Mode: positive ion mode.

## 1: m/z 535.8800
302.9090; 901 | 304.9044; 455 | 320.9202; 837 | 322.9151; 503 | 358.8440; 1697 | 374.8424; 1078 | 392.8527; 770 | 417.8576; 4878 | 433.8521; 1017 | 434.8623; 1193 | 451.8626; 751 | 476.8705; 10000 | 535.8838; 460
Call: Reads as inorganic or metal-containing ion. Confidence 0.80. Retention 13.1 min.

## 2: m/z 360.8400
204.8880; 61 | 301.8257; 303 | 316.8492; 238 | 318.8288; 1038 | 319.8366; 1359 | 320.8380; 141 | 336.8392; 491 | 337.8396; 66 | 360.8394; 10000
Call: Reads as inorganic or metal-containing ion. Confidence 0.80. Retention 13.1 min.

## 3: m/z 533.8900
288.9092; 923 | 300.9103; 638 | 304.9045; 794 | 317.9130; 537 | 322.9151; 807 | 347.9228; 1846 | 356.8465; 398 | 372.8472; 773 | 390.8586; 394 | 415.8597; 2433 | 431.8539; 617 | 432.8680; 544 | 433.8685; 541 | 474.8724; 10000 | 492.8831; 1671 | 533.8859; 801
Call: Reads as inorganic or metal-containing ion. Confidence 0.80. Retention 13.1 min.

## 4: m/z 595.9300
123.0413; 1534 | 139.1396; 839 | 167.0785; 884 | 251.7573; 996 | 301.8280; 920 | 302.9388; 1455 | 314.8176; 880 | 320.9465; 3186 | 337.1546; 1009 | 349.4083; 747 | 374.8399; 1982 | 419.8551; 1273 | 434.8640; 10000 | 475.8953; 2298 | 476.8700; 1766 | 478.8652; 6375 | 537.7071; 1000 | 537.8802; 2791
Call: Reads as inorganic or metal-containing ion. Confidence 0.65. Retention 13.1 min.

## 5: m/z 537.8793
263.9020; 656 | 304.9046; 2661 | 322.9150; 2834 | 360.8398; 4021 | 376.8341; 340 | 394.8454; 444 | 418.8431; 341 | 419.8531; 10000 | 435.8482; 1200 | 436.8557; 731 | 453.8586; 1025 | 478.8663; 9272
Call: Reads as inorganic or metal-containing ion. Confidence 0.80. Retention 13.1 min.

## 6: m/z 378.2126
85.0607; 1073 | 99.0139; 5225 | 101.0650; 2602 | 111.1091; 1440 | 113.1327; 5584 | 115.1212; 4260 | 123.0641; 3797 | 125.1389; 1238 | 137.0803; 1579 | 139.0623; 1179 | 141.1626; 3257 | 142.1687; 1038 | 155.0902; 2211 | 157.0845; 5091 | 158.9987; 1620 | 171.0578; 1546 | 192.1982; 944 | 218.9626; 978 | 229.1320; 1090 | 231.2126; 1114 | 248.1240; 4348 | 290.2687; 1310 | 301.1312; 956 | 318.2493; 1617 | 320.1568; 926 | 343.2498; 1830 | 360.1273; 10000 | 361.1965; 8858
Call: Tentative composition C17H32NO8+. This scan alone may not settle the call. Retention 13.2 min.

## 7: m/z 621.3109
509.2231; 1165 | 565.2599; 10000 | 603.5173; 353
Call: Ion formula C33H51O7P2+; adduct and structure open. This scan alone may not settle the call. Retention 13.2 min.

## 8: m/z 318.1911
95.0855; 555 <C7H11+> | 97.0647; 4104 <C6H9O+> | 99.0440; 10000 <C5H7O2+> | 101.0598; 1261 <C5H9O2+> | 109.0650; 576 <C7H9O+> | 111.0443; 502 <C6H7O2+> | 111.0807; 325 | 113.0599; 1214 <C6H9O2+> | 115.0755; 3352 <C6H11O2+> | 123.0808; 682 <C8H11O+> | 125.0602; 428 <C7H9O2+> | 127.0751; 403 <C7H11O2+> | 137.0962; 656 <C9H13O+> | 141.0912; 854 <C8H13O2+> | 142.0996; 349 | 143.0726; 319 | 145.0496; 403 <C6H9O4+> | 157.0859; 3887 <C8H13O3+> | 167.1071; 384 | 169.0861; 454 <C9H13O3+> | 203.0945; 381 | 258.8057; 471 | 276.8184; 1141 | 294.8296; 851 | 318.1919; 527 <C15H28NO6+ (precursor)>
Call: Ion C15H28NO6+, likely [M+NH4]+ of C15H24O6; structure open. Confidence 0.86. Retention 13.2 min.
Structure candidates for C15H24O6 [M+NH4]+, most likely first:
  0.11 CC=COC1C(C2COC(C)(C)O2)OC2OC(C)(C)OC21
  0.89 not listed

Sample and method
Sample origin: Homo sapiens
MS platform: LTQ Velos ETD
Study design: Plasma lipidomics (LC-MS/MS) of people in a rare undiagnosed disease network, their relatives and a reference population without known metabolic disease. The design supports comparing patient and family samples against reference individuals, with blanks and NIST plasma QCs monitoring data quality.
Material: blood plasma
Method: LC-MS/MS lipidomics positive mode
Clinical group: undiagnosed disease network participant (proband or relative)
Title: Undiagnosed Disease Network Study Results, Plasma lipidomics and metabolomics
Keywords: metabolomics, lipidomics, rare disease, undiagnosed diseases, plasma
